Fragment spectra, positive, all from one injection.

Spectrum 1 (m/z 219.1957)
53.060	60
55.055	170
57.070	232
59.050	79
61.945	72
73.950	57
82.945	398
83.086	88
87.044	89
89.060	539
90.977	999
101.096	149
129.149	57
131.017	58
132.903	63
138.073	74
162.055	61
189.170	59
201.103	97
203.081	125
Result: C12H27O3+; most likely C12H26O3 as [M+H]+. No structure assigned. It comes off at 4.8 min.

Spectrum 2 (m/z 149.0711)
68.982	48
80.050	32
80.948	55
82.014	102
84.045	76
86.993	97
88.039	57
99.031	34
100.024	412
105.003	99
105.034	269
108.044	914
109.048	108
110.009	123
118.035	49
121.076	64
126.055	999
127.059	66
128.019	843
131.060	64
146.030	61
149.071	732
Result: Tentative composition C8H9N2O+. Some main peaks are unassigned, so the spectrum may be mixed. It comes off at 4.8 min.

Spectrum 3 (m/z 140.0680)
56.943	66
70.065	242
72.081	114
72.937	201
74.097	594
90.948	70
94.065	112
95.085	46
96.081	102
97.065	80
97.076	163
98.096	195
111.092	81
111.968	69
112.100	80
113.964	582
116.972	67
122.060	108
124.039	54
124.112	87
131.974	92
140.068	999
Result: Small ions: 72.081 C4H10N+, 70.065 C4H8N+. No confident formula. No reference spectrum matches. It comes off at 4.9 min.

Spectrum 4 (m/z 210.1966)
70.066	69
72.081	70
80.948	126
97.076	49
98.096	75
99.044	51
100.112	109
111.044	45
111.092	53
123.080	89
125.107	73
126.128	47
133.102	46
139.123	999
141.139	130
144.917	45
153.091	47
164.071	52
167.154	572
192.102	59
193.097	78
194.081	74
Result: Tentative composition C12H24N3+. Confidence 0.89. It comes off at 4.9 min.
Annotated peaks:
- 167.154 C10H19N2+ (C2H5N lost)
- 141.139 C8H17N2+ (C4H7N lost)
- 139.123 C8H15N2+ (C4H9N lost)
- 126.128 C8H16N+ (C4H8N2 lost)
- 125.107 C7H13N2+ (C5H11N lost)
- 111.092 C6H11N2+ (C6H13N lost)
- 100.112 C6H14N+
- 98.096 C6H12N+
- 97.076 C5H9N2+
- 72.081 C4H10N+
- 70.066 C4H8N+

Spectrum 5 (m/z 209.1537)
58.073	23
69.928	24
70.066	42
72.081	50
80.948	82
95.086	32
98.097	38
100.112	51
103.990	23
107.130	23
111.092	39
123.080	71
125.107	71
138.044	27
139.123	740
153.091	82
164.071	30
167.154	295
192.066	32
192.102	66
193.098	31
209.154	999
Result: Tentative composition C13H21O2+. This scan alone may not settle the call. Some main peaks are unassigned, so the spectrum may be mixed. It comes off at 4.8 min.

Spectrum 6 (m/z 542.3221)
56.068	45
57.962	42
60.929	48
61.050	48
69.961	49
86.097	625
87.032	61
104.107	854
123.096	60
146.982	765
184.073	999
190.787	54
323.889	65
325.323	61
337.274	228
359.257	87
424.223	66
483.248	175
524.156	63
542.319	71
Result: The ion is C26H50NNaO7P+. Class: Glycerophospholipids. This scan alone may not settle the call. Confidence 0.95. It comes off at 4.9 min.
Annotated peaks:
- 542.319 C26H50NNaO7P+ (precursor)
- 483.248 C23H41NaO7P+ (C3H9N lost)
- 424.223 C20H36NNaO5P+
- 337.274 C21H37O3+
- 146.982 C2H5NaO4P+
- 104.107 C5H14NO+
- 86.097 C5H12N+

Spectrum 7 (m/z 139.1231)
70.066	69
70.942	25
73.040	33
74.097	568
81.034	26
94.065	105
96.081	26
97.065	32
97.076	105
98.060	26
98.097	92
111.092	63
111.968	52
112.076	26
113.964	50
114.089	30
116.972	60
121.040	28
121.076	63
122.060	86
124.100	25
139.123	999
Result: Tentative composition C8H15N2+. Confidence 0.88. It comes off at 4.9 min.
Annotated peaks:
- 139.123 C8H15N2+ (precursor)
- 111.092 C6H11N2+ (C2H4 lost)
- 98.097 C6H12N+ (C2H3N lost)
- 97.076 C5H9N2+ (C3H6 lost)
- 96.081 C6H10N+ (C2H5N lost)
- 94.065 C6H8N+ (C2H7N lost)
- 74.097 C4H12N+ (C4H3N lost)
- 70.066 C4H8N+ (C4H7N lost)

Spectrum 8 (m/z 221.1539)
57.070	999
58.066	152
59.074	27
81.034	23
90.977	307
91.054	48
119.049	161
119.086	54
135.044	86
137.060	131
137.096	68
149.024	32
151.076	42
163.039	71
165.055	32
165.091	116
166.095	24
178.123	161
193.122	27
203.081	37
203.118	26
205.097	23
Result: [M+H]+ of C14H20O2, probably 2,6-Di-tert-butyl-1,4-benzoquinone, CC(C)(C)C1=CC(=O)C=C(C(C)(C)C)C1=O. Confidence 0.82. It comes off at 5.1 min.
Annotated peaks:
- 165.091 C10H13O2+ (*C1=CC(=O)C=C(C(C)(C)C)C1=O)
- 151.076 C9H11O2+ (C5H10 lost)
- 137.096 C9H13O+ (C5H8O lost)
- 137.060 C8H9O2+ (C6H12 lost)
- 135.044 C8H7O2+ (C6H14 lost)
- 119.086 C9H11+
- 119.049 C8H7O+
- 91.054 C7H7+
- 57.070 C4H9+ (*C(C)(C)C)
Possible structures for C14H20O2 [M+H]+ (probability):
- 2,6-Di-tert-butyl-1,4-benzoquinone, CC(C)(C)C1=CC(=O)C=C(C(C)(C)C)C1=O: 0.82
- CC(C)(C)C1=CC(=O)C(C(C)(C)C)=CC1=O: 0.07
- none of these: 0.11

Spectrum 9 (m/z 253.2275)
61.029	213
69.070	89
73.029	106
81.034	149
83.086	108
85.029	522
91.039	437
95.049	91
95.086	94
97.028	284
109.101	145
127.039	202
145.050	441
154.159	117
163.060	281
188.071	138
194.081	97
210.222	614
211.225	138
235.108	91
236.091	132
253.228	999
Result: Mass differences fit HNCO to 210.222. Small ions: 154.159 C10H20N+, 109.101 C8H13+, 95.086 C7H11+, 95.049 C6H7O+, 83.086 C6H11+, 81.034 C5H5O+, 69.070 C5H9+. No confident formula. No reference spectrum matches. It comes off at 5.0 min.

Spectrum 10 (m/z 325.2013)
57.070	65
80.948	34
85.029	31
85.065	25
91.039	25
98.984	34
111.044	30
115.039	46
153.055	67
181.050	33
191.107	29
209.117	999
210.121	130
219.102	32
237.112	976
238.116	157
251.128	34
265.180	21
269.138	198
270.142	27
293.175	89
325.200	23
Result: C18H29O5+; most likely C18H28O5 as [M+H]+. No structure assigned. Confidence 0.81. It comes off at 5.0 min.
Annotated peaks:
- 325.200 C18H29O5+ (precursor)
- 293.175 C17H25O4+ (CH4O lost)
- 269.138 C14H21O5+ (C4H8 lost)
- 237.112 C13H17O4+ (C5H12O lost)
- 209.117 C12H17O3+
- 153.055 C8H9O3+
- 115.039 C5H7O3+
- 57.070 C4H9+

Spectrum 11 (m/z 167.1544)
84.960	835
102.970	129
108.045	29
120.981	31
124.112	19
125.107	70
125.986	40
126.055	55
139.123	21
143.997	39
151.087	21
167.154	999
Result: Tentative composition C10H19N2+. Possibly formed in the source. It comes off at 4.9 min.

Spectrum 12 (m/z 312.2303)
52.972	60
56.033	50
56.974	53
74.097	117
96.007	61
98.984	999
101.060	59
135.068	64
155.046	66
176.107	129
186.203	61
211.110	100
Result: Tentative composition C14H35NO4P+. Class: Organic phosphoric acids and derivatives. This scan alone may not settle the call. Confidence 0.71. It comes off at 5.1 min.
Annotated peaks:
- 211.110 C8H20O4P+
- 155.046 C4H12O4P+
- 98.984 H4O4P+

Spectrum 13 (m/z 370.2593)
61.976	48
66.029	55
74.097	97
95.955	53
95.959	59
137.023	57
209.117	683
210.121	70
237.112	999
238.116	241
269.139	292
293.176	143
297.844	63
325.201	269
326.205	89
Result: Tentative composition C20H36NO5+. Confidence 0.60. It comes off at 5.0 min.
Annotated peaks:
- 325.201 C18H29O5+ (C2H7N lost)
- 293.176 C17H25O4+ (C3H11NO lost)
- 269.139 C14H21O5+
- 209.117 C12H17O3+
- 137.023 C7H5O3+

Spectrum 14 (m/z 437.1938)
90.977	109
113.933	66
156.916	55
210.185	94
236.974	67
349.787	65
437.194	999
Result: The ion is C24H30NaO6+. This scan alone may not settle the call. It comes off at 4.8 min.

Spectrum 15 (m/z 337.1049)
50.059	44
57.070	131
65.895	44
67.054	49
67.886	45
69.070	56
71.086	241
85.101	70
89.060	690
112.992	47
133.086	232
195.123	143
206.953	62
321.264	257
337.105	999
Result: [M+Na]+ of C18H18O5, probably Diethylene glycol dibenzoate, O=C(OCCOCCOC(=O)c1ccccc1)c1ccccc1. Another ion of the same compound would help confirm this. Confidence 0.79. It comes off at 4.8 min.
Annotated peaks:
- 337.105 C18H18NaO5+ (precursor)
- 85.101 C6H13+
- 71.086 C5H11+
- 69.070 C5H9+
- 67.054 C5H7+
- 57.070 C4H9+

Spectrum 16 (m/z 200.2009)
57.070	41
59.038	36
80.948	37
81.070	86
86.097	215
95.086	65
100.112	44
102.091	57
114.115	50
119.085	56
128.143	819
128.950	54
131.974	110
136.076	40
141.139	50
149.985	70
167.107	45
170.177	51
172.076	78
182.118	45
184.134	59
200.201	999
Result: C12H26NO+; most likely C12H25NO as [M+H]+. No structure assigned. Confidence 0.70. It comes off at 5.0 min.
Annotated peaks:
- 200.201 C12H26NO+ (precursor)
- 128.143 C8H18N+ (C4H8O lost)
- 102.091 C5H12NO+ (C7H14 lost)
- 100.112 C6H14N+
- 95.086 C7H11+
- 86.097 C5H12N+
- 81.070 C6H9+
- 57.070 C4H9+

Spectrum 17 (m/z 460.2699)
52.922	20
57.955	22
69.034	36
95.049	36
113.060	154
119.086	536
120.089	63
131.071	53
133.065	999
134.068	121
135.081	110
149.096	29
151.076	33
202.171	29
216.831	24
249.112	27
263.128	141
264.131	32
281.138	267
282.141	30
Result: Tentative composition C26H38NO6+. Confidence 0.84. It comes off at 5.0 min.
Annotated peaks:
- 281.138 C15H21O5+
- 263.128 C15H19O4+
- 135.081 C9H11O+
- 133.065 C9H9O+
- 131.071 C6H11O3+
- 119.086 C9H11+
- 113.060 C6H9O2+

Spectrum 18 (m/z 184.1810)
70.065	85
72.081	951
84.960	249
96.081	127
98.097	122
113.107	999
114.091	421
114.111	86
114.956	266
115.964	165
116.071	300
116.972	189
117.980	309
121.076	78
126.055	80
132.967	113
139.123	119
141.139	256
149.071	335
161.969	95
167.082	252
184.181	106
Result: Tentative composition C10H22N3+. It comes off at 5.0 min.

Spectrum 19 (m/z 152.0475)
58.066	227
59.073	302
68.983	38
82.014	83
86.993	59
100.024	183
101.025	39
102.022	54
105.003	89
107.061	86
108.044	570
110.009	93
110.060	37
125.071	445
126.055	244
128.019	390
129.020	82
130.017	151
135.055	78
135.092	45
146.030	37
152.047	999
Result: Small ions: 108.044 C6H6NO+. No confident formula. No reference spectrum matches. It comes off at 5.0 min.

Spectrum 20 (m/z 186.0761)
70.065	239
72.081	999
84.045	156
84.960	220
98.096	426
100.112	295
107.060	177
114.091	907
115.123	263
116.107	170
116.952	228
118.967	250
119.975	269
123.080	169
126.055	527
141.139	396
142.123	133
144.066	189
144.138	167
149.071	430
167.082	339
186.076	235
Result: Tentative composition C8H12NO4+. It comes off at 5.0 min.

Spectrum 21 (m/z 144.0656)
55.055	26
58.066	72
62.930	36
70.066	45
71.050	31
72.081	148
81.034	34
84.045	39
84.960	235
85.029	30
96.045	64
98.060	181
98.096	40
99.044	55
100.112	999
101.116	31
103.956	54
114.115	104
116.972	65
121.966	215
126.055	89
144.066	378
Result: The ion is C6H10NO3+. Another ion of the same compound would help confirm this. Some main peaks are unassigned, so the spectrum may be mixed. It comes off at 4.9 min.

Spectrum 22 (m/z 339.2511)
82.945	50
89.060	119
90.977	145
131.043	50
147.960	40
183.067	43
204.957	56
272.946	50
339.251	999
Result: The ion is C18H36NaO4+. Another ion of the same compound would help confirm this. It comes off at 4.9 min.

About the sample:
Sample origin: Homo sapiens
Mass spectrometer: Q Exactive
Sample metadata: material: human milk
